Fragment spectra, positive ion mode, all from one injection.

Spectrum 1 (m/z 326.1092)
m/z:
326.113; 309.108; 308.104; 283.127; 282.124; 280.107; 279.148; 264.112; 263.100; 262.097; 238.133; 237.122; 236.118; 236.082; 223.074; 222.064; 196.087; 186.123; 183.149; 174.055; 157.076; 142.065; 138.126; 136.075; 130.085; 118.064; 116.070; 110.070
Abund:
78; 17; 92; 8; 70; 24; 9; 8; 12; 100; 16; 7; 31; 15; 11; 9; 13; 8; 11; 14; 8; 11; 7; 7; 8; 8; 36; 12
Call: Probably not a sample metabolite as such: calcium adduct ion, CaC14H24NO3S+. RT = 3.5 min

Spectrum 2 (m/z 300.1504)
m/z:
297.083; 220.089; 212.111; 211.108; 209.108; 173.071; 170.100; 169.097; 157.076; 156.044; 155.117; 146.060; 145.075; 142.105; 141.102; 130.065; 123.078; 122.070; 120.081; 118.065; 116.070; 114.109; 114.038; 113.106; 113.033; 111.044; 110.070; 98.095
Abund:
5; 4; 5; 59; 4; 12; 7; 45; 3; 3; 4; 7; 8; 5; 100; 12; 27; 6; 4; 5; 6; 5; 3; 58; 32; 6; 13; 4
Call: By mass alone: 116.070 C5H10NO2+, 113.106 C6H13N2+. No confident formula. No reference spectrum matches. RT = 3.5 min

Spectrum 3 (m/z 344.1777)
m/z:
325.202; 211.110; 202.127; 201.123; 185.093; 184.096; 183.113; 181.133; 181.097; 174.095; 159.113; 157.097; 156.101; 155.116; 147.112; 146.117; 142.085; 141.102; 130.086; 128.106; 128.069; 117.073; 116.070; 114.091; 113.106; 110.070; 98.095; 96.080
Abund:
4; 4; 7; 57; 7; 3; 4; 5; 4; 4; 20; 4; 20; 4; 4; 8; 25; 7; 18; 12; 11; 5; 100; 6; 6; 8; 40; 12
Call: Likely formula C15H25N3O6 ([M+H]+, ion C15H26N3O6+). Class: Carboxylic acids and derivatives. RT = 3.6 min.
Peaks:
96.080 C6H10N+
98.095 C6H12N+
110.070 C5H8N3+
113.106 C6H13N2+
114.091 C6H12NO+
116.070 C5H10NO2+
128.069 C6H10NO2+
128.106 C7H14NO+
130.086 C6H12NO2+
141.102 C7H13N2O+
142.085 C7H12NO2+
146.117 C7H16NO2+
156.101 C8H14NO2+
157.097 C7H13N2O2+
159.113 C7H15N2O2+
181.097 C9H13N2O2+
181.133 C10H17N2O+
201.123 C9H17N2O3+
Structure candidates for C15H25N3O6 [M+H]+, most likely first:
Asp-Ile-Pro, CCC(C)C(NC(=O)C(N)CC(=O)O)C(=O)N1CCCC1C(=O)O 0.28
Asp-Leu-Pro, CC(C)CC(NC(=O)C(N)CC(=O)O)C(=O)N1CCCC1C(=O)O 0.05
not listed 0.67

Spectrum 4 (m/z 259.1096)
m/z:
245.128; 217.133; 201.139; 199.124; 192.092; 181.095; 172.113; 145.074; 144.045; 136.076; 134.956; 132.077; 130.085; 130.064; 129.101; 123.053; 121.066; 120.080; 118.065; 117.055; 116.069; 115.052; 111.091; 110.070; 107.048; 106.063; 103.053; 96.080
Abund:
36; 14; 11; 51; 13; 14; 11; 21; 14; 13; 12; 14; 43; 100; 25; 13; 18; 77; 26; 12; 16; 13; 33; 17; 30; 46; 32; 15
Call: Formula candidates: C11H19N2O3S+, score 0.57. The first would be C11H18N2O3S as [M+H]+. Under C11H19N2O3S+: main product ions: 181.095 C9H13N2O2+, 172.113 C9H18NS+, 145.074 C9H9N2+, 136.076 C8H10NO+, 130.085 C6H12NO2+, 130.064 C9H8N+, 129.101 C6H13N2O+, 123.053 C6H7N2O+, 118.065 C8H8N+, 117.055 C5H9O3+, 116.069 C5H10NO2+, 115.052 C9H7+, 111.091 C6H11N2+, 107.048 C7H7O+, 106.063 C7H8N+, 103.053 C8H7+, 96.080 C6H10N+. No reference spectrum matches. RT = 3.7 min

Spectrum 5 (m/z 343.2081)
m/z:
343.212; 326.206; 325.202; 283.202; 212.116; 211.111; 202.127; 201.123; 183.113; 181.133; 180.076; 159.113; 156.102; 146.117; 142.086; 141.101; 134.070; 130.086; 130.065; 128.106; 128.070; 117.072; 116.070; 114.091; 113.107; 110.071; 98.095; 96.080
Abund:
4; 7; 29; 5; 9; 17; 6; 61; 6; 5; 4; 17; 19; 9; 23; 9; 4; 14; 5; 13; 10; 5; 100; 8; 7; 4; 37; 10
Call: By mass alone: 116.070 C5H10NO2+, 113.107 C6H13N2+, 98.095 C6H12N+. No confident formula. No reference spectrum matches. RT = 3.7 min

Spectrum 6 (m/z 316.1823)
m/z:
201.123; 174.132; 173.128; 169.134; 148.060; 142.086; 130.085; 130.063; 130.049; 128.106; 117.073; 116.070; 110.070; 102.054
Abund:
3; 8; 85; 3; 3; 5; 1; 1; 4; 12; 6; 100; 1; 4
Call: Likely formula C14H25N3O5 ([M+H]+, ion C14H26N3O5+). Class: Carboxylic acids and derivatives. RT = 3.7 min.
Peaks:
116.070 C5H10NO2+
128.106 C7H14NO+
130.049 C5H8NO3+
142.086 C7H12NO2+
173.128 C8H17N2O2+
Structure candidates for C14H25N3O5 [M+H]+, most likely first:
Thr-Val-Pro, CC(C)C(NC(=O)C(N)C(C)O)C(=O)N1CCCC1C(=O)O 0.13
Ser-Ile-Pro, CCC(C)C(NC(=O)C(N)CO)C(=O)N1CCCC1C(=O)O 0.08
Ser-Leu-Pro, CC(C)CC(NC(=O)C(N)CO)C(=O)N1CCCC1C(=O)O 0.04
not listed 0.75

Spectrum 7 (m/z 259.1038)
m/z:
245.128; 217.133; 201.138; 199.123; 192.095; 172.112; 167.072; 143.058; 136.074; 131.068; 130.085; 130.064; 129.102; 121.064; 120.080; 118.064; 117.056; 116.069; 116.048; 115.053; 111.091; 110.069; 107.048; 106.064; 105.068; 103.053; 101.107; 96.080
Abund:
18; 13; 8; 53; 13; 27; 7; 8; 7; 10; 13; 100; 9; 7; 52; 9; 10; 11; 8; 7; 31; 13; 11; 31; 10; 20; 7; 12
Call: Tentative composition C14H15N2O3+. A better scan would help confirm this. RT = 3.7 min.
Peaks:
96.080 C6H10N+
103.053 C8H7+
105.068 C8H9+
106.064 C7H8N+
107.048 C7H7O+
111.091 C6H11N2+
115.053 C9H7+
116.048 C8H6N+
116.069 C5H10NO2+
118.064 C8H8N+
121.064 C8H9O+
130.064 C9H8N+
136.074 C8H10NO+
143.058 C9H7N2+
172.112 C12H14N+

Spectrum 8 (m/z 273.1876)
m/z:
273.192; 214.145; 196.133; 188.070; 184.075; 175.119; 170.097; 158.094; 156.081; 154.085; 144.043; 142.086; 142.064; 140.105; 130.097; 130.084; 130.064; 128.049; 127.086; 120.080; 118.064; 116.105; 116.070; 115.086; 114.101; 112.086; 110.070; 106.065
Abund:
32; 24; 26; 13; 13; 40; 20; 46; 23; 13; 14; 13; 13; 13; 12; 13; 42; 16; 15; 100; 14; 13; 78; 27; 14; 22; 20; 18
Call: Tentative composition C12H25N4O3+. RT = 3.8 min.
Peaks:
106.065 C7H8N+
110.070 C5H8N3+
112.086 C5H10N3+
114.101 C5H12N3+
115.086 C5H11N2O+
116.070 C5H10NO2+
118.064 C8H8N+
127.086 C6H11N2O+
128.049 C9H6N+
130.064 C9H8N+
130.097 C5H12N3O+
140.105 C8H14NO+
142.064 C10H8N+
142.086 C7H12NO2+
144.043 C9H6NO+
154.085 C8H12NO2+
158.094 C11H12N+
175.119 C6H15N4O2+
196.133 C11H18NO2+
214.145 C11H20NO3+
273.192 C12H25N4O3+ (precursor)

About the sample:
Organism or sample type: Photorhabdus or Xenorhabdus
Acquired on: impact
Preparation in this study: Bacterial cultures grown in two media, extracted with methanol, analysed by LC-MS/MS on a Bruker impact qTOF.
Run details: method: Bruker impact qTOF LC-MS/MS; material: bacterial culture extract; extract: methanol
Data set: PhotoXeno Thai screen
MassIVE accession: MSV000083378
